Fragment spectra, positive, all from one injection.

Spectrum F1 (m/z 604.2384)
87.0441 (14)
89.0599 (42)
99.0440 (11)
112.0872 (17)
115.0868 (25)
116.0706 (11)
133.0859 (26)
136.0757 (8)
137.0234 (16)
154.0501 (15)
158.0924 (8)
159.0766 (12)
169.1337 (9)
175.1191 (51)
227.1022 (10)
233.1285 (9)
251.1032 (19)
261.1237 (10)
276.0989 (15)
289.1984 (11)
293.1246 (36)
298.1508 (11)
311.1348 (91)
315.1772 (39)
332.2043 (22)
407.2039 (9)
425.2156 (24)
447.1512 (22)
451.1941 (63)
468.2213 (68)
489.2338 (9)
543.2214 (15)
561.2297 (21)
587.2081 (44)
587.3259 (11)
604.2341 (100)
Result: Low-mass fragments fit 159.0766 C6H11N2O3+, 158.0924 C6H12N3O2+, 154.0501 C7H8NO3+, 116.0706 C5H10NO2+, 115.0868 C5H11N2O+, 89.0599 C4H9O2+, 87.0441 C4H7O2+. Possible markers: 89.0599 (polyethylene glycol unit). RT 144 s.

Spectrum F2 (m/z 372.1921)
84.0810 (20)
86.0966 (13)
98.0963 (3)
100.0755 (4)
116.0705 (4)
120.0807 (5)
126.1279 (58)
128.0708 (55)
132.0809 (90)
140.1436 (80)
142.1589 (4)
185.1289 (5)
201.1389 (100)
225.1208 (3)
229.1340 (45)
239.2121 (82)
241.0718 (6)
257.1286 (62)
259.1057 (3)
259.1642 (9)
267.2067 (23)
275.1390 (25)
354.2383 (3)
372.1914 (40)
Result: C20H26N3O4+; most likely C20H25N3O4 as [M+H]+. No structure assigned. (p = 0.75). RT 146 s.
Peak formulas, by exact mass: m/z 372.1914 C20H26N3O4+ precursor; m/z 275.1390 C15H19N2O3+ (C5H7NO lost); m/z 257.1286 C15H17N2O2+; m/z 229.1340 C14H17N2O+; m/z 201.1389 C13H17N2+; m/z 185.1289 C9H17N2O2+; m/z 142.1589 C9H20N+; m/z 140.1436 C9H18N+; m/z 132.0809 C9H10N+; m/z 128.0708 C6H10NO2+; m/z 126.1279 C8H16N+; m/z 120.0807 C8H10N+; m/z 116.0705 C5H10NO2+; m/z 100.0755 C5H10NO+; m/z 86.0966 C5H12N+; m/z 84.0810 C5H10N+
Candidates for C20H25N3O4 [M+H]+, with the chance of each: O=C(OC(=O)C(Cc1ccccc1)N1CCNC2(CC2)C1=O)C1CCCN1: 18%; O=C(O)C1CCCN1C(=O)C1Cc2ccccc2CN1C(=O)N1CCCC1: 9%; other: 73%

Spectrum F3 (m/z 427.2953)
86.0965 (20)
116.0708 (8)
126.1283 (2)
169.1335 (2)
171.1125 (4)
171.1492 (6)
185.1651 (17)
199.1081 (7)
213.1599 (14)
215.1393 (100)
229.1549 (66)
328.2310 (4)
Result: Tentative formulas, best first: C26H39N2O3+ (90% of fragment height). Top candidate: [M+H]+ of C26H38N2O3. Under C26H39N2O3+: main product ions: 229.1549 C11H21N2O3+, 215.1393 C10H19N2O3+, 213.1599 C11H21N2O2+, 199.1081 C9H15N2O3+, 185.1651 C10H21N2O+, 171.1492 C9H19N2O+, 171.1125 C8H15N2O2+, 116.0708 C5H10NO2+, 86.0965 C5H12N+. RT 137 s.

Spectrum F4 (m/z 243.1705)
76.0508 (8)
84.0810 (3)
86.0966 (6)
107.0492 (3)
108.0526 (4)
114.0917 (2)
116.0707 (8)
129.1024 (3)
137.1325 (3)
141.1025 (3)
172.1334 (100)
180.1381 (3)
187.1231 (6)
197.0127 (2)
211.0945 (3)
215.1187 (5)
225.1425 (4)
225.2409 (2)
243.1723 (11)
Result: C12H23N2O3+; most likely C12H22N2O3 as [M+H]+. No structure assigned. (p = 0.81). RT 143 s.
Peak formulas, by exact mass: m/z 243.1723 C12H23N2O3+ precursor; m/z 172.1334 C9H18NO2+ (C3H5NO lost); m/z 116.0707 C5H10NO2+; m/z 86.0966 C5H12N+
Candidates for C12H22N2O3 [M+H]+, with the chance of each: C=CC(=O)NCN(CCCC)CCCC(=O)O (in silico): 11%; CC(N)C(=O)N1CCCC1C(=O)OC(C)(C)C: 3%; other: 86%

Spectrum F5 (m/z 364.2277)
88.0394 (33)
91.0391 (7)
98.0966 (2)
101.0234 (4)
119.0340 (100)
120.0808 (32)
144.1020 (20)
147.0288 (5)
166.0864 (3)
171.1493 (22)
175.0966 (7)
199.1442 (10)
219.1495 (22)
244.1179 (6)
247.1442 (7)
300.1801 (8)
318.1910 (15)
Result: Low-mass fragments fit 120.0808 C8H10N+, 91.0391 C3H7O3+, 88.0394 C3H6NO2+. Possible markers: 120.0808 (phenylalanine immonium). RT 143 s.

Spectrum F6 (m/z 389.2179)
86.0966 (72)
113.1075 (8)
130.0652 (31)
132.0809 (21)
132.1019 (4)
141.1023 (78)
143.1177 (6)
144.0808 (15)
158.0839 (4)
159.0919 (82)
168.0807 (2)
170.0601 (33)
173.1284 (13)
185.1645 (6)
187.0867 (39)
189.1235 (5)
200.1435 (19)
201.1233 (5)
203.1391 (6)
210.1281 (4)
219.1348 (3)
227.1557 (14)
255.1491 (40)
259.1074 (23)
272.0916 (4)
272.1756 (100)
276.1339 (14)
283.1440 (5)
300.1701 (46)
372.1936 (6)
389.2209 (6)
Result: [M+H]+ of C20H28N4O4; a weak lead is CCC(C)C(NC(=O)C(N)Cc1c[nH]c2ccccc12)C(=O)NC(C)C(=O)O or something close to it. (p = 0.52). RT 142 s.
Peak formulas, by exact mass: m/z 389.2209 C20H29N4O4+ precursor; m/z 372.1936 C20H26N3O4+ (NH3 lost); m/z 300.1701 C17H22N3O2+ (C3H7NO2 lost); m/z 283.1440 C17H19N2O2+; m/z 276.1339 C14H18N3O3+; m/z 272.1756 C16H22N3O+; m/z 272.0916 C15H14NO4+; m/z 259.1074 C14H15N2O3+; m/z 255.1491 C16H19N2O+; m/z 227.1557 C15H19N2+; m/z 203.1391 C9H19N2O3+; m/z 201.1233 C9H17N2O3+; m/z 200.1435 C14H18N+; m/z 189.1235 C8H17N2O3+; m/z 187.0867 C11H11N2O+; m/z 185.1645 C10H21N2O+; m/z 173.1284 C8H17N2O2+; m/z 170.0601 C11H8NO+; m/z 159.0919 C10H11N2+; m/z 144.0808 C10H10N+; m/z 143.1177 C7H15N2O+; m/z 141.1023 C7H13N2O+; m/z 132.0809 C9H10N+; m/z 130.0652 C9H8N+; m/z 113.1075 C6H13N2+; m/z 86.0966 C5H12N+

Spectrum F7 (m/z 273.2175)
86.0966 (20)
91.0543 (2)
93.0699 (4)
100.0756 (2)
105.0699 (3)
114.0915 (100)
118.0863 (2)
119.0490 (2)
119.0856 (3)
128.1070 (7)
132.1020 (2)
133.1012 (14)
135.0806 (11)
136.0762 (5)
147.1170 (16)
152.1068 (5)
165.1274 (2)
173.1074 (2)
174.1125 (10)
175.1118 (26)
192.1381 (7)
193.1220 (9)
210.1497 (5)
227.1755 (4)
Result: Tentative composition C14H29N2O3+. The call may need more than this one scan. (p = 0.66). RT 137 s.
Peak formulas, by exact mass: m/z 227.1755 C12H23N2O2+ (C2H6O lost); m/z 210.1497 C12H20NO2+ (C2H9NO lost); m/z 192.1381 C12H18NO+ (C2H11NO2 lost); m/z 174.1125 C8H16NO3+ (C6H13N lost); m/z 147.1170 C11H15+; m/z 136.0762 C8H10NO+; m/z 135.0806 C9H11O+; m/z 133.1012 C10H13+; m/z 128.1070 C7H14NO+; m/z 114.0915 C6H12NO+; m/z 86.0966 C5H12N+

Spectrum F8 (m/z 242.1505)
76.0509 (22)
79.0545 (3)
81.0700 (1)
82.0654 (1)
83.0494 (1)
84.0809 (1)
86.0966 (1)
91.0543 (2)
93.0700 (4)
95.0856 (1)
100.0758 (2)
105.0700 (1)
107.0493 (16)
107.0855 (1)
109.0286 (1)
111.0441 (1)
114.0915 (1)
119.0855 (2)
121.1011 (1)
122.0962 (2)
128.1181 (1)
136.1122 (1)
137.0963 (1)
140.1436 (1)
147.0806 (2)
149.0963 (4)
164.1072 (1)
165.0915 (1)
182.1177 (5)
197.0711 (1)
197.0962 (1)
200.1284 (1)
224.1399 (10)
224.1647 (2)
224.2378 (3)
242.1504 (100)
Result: Mass differences fit H2O to 224.1399. Tentative formulas, best first: C11H20N3O3+ (89% of fragment height). Top candidate: [M+H]+ of C11H19N3O3. Under C11H20N3O3+: assigned ions: 224.1399 C11H18N3O2+, 200.1284 C10H18NO3+, 182.1177 C10H16NO2+, 165.0915 C10H13O2+, 164.1072 C10H14NO+, 149.0963 C10H13O+, 147.0806 C10H11O+, 140.1436 C9H18N+, 137.0963 C9H13O+, 136.1122 C9H14N+, 128.1181 C6H14N3+, 122.0962 C8H12N+, 121.1011 C9H13+, 119.0855 C9H11+, 114.0915 C6H12NO+, 111.0441 C6H7O2+, 109.0286 C6H5O2+, 107.0855 C8H11+, 107.0493 C7H7O+, 105.0700 C8H9+, 100.0758 C5H10NO+, 95.0856 C7H11+, 93.0700 C7H9+, 91.0543 C7H7+, 86.0966 C5H12N+, 84.0809 C5H10N+, 83.0494 C5H7O+, 82.0654 C5H8N+, 81.0700 C6H9+, 79.0545 C6H7+. RT 144 s.

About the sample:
Sample origin: Amycolatopsis
Instrument: Q-Exactive
Study design: Non-targeted MS/MS profiling of extracts from Amycolatopsis cell cultures, with blank runs included.
Preparation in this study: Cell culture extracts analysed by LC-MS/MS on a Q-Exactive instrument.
Method: Q-Exactive LC-MS/MS
Material: cell culture extract
Project: Amycolatopsis Extracts
